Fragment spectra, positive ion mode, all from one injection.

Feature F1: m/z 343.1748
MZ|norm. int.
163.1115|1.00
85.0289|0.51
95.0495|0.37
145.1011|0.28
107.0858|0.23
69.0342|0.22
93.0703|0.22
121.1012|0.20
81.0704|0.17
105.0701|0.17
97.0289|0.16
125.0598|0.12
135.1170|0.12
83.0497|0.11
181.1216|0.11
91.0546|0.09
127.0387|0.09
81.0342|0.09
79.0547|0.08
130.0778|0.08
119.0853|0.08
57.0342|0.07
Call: Neutral losses: C6H10O5 to 181.1216, C6H12O6 to 163.1115. Ion C17H27O7+, likely [M+H]+ of C17H26O7; structure open. Energy setting: 27.5.
Possible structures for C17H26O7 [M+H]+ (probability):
- Jasmolone glucoside, CCC=CCC1=C(C)C(OC2OC(CO)C(O)C(O)C2O)CC1=O, p=0.13
- something else, p=0.87

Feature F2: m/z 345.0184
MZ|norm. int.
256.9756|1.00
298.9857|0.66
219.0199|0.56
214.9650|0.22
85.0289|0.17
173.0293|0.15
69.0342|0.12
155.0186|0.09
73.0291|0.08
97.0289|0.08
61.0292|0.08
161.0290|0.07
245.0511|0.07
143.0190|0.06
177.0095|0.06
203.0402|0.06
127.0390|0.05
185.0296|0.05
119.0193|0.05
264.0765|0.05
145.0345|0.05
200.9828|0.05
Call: Fragments with one fitting formula: 127.0390 C6H7O3+, 97.0289 C5H5O2+, 85.0289 C4H5O2+. Energy setting: 27.5.

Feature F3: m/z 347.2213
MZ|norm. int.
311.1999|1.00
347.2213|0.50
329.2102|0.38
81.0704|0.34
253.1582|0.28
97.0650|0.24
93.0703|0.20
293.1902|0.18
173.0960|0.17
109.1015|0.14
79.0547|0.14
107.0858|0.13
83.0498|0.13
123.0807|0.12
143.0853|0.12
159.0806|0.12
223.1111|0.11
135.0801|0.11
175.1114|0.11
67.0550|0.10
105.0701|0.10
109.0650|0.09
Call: Neutral losses: H2O to 329.2102, 2 H2O to 311.1999, 3 H2O to 293.1902. Assigned ions: 311.1999 C21H27O2+, 253.1582 C18H21O+, 97.0650 C6H9O+, 81.0704 C6H9+. Ion C21H31O4+, likely [M+H]+ of C21H30O4; structure open. Likely class: Steroids and steroid derivatives. Energy setting: 27.5.
Possible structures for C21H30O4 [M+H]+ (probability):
- CC(=O)C1CCC2(O)C3C(O)CC4=CC(=O)CCC4(C)C3CCC12C, p=0.08
- Algestone, CC(=O)C1(O)C(O)CC2C3CC=C4CC(=O)CCC4(C)C3CCC21C, p=0.04
- 6beta-hydroxy-11-deoxycorticosterone, CC12CCC(=O)C=C1C(O)CC1C2CCC2(C)C(C(=O)CO)CCC12, p=0.04
- CC(=O)C1(O)CCC2C3C(O)CC4=CC(=O)CCC4(C)C3CCC21C, p=0.03
- CC(=O)C1CCC2C3C(O)CC4=CC(=O)CCC4(C)C3C(O)CC12C, p=0.03
- something else, p=0.78

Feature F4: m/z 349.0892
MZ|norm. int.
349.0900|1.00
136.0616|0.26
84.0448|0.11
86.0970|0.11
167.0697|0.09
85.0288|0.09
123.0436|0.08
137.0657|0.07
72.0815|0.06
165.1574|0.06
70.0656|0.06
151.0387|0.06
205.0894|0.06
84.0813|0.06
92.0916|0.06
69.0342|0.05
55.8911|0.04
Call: Fragments with one fitting formula: 136.0616 C5H6N5+, 86.0970 C5H12N+, 84.0448 C4H6NO+. Possible markers: 136.0616 (protonated adenine), 86.0970 (leucine or isoleucine immonium), 84.0448 (glutamate or glutamine fragment). Tentative formulas, best first: C13H13N6O6+ (49% of fragment height). Energy setting: 27.5.

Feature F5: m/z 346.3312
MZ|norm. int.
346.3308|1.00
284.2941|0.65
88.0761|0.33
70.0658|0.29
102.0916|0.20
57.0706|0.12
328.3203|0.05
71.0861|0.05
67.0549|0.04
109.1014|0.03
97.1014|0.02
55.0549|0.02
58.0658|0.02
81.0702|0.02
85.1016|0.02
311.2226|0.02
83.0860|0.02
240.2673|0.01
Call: [M+H]+ of C20H43NO3; a weak lead is 2-[2-(2-hydroxyethoxy)ethyl-tetradecylamino]ethanol, CCCCCCCCCCCCCCN(CCO)CCOCCO or something close to it. Energy setting: 27.5.
Possible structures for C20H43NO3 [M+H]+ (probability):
- 2-[2-(2-hydroxyethoxy)ethyl-tetradecylamino]ethanol, CCCCCCCCCCCCCCN(CCO)CCOCCO, p=0.52
- something else, p=0.48

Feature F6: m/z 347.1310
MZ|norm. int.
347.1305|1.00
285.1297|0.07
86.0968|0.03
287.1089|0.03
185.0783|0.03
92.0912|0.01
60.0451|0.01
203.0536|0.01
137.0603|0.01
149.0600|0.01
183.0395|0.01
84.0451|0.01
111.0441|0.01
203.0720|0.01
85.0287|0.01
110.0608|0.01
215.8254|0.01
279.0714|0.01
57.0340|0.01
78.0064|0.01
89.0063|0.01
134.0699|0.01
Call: Neutral losses: C6H10O5 to 185.0783. Fragments with one fitting formula: 137.0603 C8H9O2+, 111.0441 C6H7O2+, 86.0968 C5H12N+. Possible markers: 86.0968 (leucine or isoleucine immonium). Energy setting: 27.5.

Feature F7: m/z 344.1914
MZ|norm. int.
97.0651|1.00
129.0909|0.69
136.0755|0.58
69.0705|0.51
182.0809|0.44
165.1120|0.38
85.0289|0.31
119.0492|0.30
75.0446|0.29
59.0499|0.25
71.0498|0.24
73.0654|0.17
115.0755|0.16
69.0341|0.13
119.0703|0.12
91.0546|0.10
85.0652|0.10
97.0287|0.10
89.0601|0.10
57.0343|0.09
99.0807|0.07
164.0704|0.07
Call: Assigned ions: 129.0909 C7H13O2+, 97.0651 C6H9O+. Best ion formula, uncertain: C13H30NO9+. Energy setting: 27.5.

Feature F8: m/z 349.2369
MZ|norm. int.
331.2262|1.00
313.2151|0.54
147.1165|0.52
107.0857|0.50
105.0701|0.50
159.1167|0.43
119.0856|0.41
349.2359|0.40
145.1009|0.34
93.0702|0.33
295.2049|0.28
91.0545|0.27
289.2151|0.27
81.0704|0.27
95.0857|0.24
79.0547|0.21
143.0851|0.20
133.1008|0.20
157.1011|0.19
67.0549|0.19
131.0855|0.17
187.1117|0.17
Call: Neutral losses: H2O to 331.2262, 2 H2O to 313.2151, 3 H2O to 295.2049, C2H4O2 to 289.2151. [M+H]+ of C21H32O4; a weak lead is Alfadolone, CC12CC(=O)C3C(CCC4CC(O)CCC43C)C1CCC2C(=O)CO or something close to it. Energy setting: 27.5.
Possible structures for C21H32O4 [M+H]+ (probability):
- Alfadolone, CC12CC(=O)C3C(CCC4CC(O)CCC43C)C1CCC2C(=O)CO, p=0.45
- CC(=O)C1(O)CCC2C3CCC4CC(O)CCC4(C)C3C(=O)CC21C, p=0.20
- CC(=O)C1CCC2C3CCC4CC(O)C(O)CC4(C)C3C(=O)CC12C, p=0.07
- something else, p=0.28

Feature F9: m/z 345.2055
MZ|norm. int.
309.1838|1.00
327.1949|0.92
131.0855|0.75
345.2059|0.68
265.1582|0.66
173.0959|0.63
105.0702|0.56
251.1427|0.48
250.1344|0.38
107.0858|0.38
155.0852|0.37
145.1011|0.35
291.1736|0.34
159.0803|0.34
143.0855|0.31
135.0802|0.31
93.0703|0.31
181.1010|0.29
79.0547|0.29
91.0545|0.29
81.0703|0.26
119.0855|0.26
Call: Neutral losses: H2O to 327.1949, 2 H2O to 309.1838, 3 H2O to 291.1736. The ion is C21H29O4+. Likely class: Steroids and steroid derivatives. Energy setting: 27.5.
Possible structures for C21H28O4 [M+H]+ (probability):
- Stizophyllin, CC(=O)C1=CCC2C3=CCC4=CC(O)C(O)CC4(C)C3CC(O)C12C, p=0.08
- Neridienone b, CC12CCC(=O)C=C1C=CC1C2CC(=O)C2(C)C(C(O)CO)CCC12, p=0.08
- CC(=O)C1CC(O)C2C3C=CC4=CC(=O)CCC4(C)C3CC(O)C12C, p=0.06
- something else, p=0.78

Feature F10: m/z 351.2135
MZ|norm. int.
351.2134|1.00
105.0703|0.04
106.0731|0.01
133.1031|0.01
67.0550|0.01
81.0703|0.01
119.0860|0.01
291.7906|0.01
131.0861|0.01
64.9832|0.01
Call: Fragments with one fitting formula: 119.0860 C9H11+, 105.0703 C8H9+, 81.0703 C6H9+. Energy setting: 27.5.

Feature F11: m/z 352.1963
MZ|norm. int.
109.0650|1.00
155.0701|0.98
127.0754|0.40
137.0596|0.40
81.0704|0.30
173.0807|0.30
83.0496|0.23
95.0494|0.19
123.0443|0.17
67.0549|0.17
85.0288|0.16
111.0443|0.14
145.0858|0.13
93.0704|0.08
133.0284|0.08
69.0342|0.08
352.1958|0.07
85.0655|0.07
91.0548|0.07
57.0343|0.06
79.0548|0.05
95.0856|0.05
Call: Main product ions: 155.0701 C8H11O3+, 109.0650 C7H9O+. Best ion formula, uncertain: C15H30NO8+. Energy setting: 27.5.

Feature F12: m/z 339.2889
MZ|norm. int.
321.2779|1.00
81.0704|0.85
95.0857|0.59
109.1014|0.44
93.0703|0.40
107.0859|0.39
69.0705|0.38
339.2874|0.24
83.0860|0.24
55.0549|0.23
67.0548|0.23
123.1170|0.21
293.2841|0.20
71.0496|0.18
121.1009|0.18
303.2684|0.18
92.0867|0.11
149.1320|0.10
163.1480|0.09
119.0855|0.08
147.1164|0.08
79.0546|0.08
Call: Neutral losses: H2O to 321.2779, 2 H2O to 303.2684, CH2O2 to 293.2841. Peaks explained: 95.0857 C7H11+, 81.0704 C6H9+. The ion is C21H39O3+. Likely class: Fatty Acyls. Energy setting: 27.5.

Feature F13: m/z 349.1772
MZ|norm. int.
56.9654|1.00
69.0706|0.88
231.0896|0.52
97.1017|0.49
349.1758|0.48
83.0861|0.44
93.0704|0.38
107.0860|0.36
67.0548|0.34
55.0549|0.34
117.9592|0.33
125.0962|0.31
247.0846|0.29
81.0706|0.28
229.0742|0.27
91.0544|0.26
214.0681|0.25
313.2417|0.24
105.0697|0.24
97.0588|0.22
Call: Fragments with one fitting formula: 97.1017 C7H13+, 93.0704 C7H9+, 83.0861 C6H11+. Energy setting: 27.5.

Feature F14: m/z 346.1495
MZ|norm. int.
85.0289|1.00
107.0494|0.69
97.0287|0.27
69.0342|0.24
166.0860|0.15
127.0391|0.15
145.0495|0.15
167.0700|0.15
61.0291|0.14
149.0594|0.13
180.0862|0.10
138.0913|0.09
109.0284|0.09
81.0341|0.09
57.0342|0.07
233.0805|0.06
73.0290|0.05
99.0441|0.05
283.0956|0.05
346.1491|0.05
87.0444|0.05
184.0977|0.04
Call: Neutral losses: C6H12O6 to 166.0860. [M+NH4]+ of C15H20O8; a weak lead is O=C(O)CCc1ccc(OC2OC(CO)C(O)C(O)C2O)cc1 or something close to it. Likely class: Organooxygen compounds. Energy setting: 27.5.
Possible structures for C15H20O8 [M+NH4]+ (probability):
- O=C(O)CCc1ccc(OC2OC(CO)C(O)C(O)C2O)cc1, p=0.62
- COC(=O)Cc1ccc(OC2OC(CO)C(O)C(O)C2O)cc1, p=0.04
- something else, p=0.34

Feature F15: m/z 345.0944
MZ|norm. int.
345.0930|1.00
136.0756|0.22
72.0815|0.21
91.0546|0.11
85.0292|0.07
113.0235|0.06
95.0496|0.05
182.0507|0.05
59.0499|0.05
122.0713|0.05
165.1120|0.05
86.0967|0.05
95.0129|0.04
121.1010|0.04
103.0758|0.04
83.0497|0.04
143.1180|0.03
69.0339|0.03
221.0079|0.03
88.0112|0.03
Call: Fragments with one fitting formula: 136.0756 C8H10NO+, 113.0235 C5H5O3+, 91.0546 C7H7+. Possible markers: 136.0756 (tyrosine immonium), 91.0546 (benzyl or tropylium). Energy setting: 27.5.

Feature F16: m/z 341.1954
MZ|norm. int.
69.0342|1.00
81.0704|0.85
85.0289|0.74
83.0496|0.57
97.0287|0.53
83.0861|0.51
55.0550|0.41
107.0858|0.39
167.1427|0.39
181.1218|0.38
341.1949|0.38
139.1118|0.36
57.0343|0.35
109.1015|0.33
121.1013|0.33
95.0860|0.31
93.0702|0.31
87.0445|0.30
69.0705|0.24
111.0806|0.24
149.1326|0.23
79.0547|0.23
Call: Best ion formula, uncertain: C18H29O6+. Energy setting: 27.5.

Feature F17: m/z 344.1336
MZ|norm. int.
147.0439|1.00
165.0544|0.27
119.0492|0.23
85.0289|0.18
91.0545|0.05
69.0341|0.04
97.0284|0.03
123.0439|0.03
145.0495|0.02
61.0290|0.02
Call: [M+NH4]+ of C15H18O8; a weak lead is Coumaroyl Hexoside, O=C(C=Cc1ccc(O)cc1)OC1OC(CO)C(O)C(O)C1O or something close to it. Likely class: Cinnamic acids and derivatives. Energy setting: 27.5.
Possible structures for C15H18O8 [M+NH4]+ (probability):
- Coumaroyl Hexoside, O=C(C=Cc1ccc(O)cc1)OC1OC(CO)C(O)C(O)C1O, p=0.55
- O=C(C=Cc1ccccc1O)OC1OC(CO)C(O)C(O)C1O, p=0.05
- O=C(C=Cc1ccc(O)cc1)OCC1OC(O)C(O)C(O)C1O, p=0.04
- O=C(O)C=Cc1ccc(OC2OC(CO)C(O)C(O)C2O)cc1, p=0.04
- something else, p=0.32

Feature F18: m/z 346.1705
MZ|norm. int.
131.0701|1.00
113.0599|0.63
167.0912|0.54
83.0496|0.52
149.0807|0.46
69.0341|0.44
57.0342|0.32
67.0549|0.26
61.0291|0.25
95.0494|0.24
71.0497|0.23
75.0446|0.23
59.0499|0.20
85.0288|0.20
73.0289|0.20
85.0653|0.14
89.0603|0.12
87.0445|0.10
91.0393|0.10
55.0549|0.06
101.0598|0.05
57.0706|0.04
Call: Peaks explained: 167.0912 C6H15O5+, 131.0701 C6H11O3+, 113.0599 C6H9O2+. [M+NH4]+ of C12H24O10; a weak lead is COC(CO)C(OC1OC(CO)C(O)C(O)C1O)C(O)CO or something close to it. Likely class: Fatty Acyls. Energy setting: 27.5.

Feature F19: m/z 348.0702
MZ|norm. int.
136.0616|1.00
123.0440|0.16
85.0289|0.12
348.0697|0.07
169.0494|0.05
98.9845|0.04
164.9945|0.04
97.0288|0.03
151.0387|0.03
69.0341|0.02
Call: Fragments: 136.0616 C5H6N5+, 85.0289 C4H5O2+. Likely adenosine 5'-monophosphate, Nc1ncnc2c1ncn2C1OC(COP(=O)(O)O)C(O)C1O (C10H14N5O7P, [M+H]+). Likely class: Purine nucleotides. Energy setting: 27.5.
Possible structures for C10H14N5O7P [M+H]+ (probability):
- adenosine 5'-monophosphate, Nc1ncnc2c1ncn2C1OC(COP(=O)(O)O)C(O)C1O, p=0.76
- 2'-Adenylic acid, Nc1ncnc2c1ncn2C1OC(CO)C(O)C1OP(=O)(O)O, p=0.05
- 3'-AMP, Nc1ncnc2c1ncn2C1OC(CO)C(OP(=O)(O)O)C1O, p=0.04
- 7-(5-O-phosphono-ribofuranosyl)-7H-purin-2-amine, N=c1nc2ncn(C3OC(COP(=O)(O)O)C(O)C3O)c2c[nH]1, p=0.03
- something else, p=0.12

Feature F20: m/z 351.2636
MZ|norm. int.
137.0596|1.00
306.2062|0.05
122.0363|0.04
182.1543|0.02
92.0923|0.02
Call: Best ion formula, uncertain: C20H35N2O3+. Energy setting: 27.5.
Possible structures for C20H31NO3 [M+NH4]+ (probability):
- N-[(4-hydroxy-3-methoxyphenyl)methyl]dodec-9-enamide, CCC=CCCCCCCCC(=O)NCc1ccc(O)c(OC)c1, p=0.14
- N-[(4-ethoxy-3-methoxyphenyl)methyl]-8-methylnon-6-enamide, CCOc1ccc(CNC(=O)CCCCC=CC(C)C)cc1OC, p=0.10
- something else, p=0.76

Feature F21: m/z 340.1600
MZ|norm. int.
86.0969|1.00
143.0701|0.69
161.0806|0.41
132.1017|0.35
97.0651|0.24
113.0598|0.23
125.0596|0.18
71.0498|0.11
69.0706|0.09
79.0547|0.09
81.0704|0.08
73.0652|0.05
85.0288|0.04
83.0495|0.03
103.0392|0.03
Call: Best ion formula, uncertain: C13H26NO9+. Energy setting: 27.5.

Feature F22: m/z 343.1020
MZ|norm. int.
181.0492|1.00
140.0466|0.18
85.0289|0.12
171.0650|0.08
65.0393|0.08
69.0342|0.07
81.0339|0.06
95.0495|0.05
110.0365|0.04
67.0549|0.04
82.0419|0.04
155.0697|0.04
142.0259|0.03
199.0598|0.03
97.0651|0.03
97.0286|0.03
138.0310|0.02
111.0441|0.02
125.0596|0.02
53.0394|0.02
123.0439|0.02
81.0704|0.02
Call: Neutral losses: C6H10O5 to 181.0492. [M+H-H2O]+ of C15H20O10; a weak lead is COc1cc(C(=O)OCC2OC(O)C(O)C(O)C2O)cc(OC)c1O or something close to it. Likely class: Tannins. Energy setting: 27.5.
Possible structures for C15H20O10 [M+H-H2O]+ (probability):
- COc1cc(C(=O)OCC2OC(O)C(O)C(O)C2O)cc(OC)c1O, p=0.56
- Benzoic acid + 1O, 2MeO, O-Hex, COc1cc(C(=O)OC2OC(CO)C(O)C(O)C2O)cc(OC)c1O, p=0.05
- something else, p=0.39

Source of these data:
Species named by the depositors: Crataegus pinnatifida
Acquired on: Q Exactive
Study: Reference metabolome of Crataegus pinnatifida, several tissues, redundant spectra removed
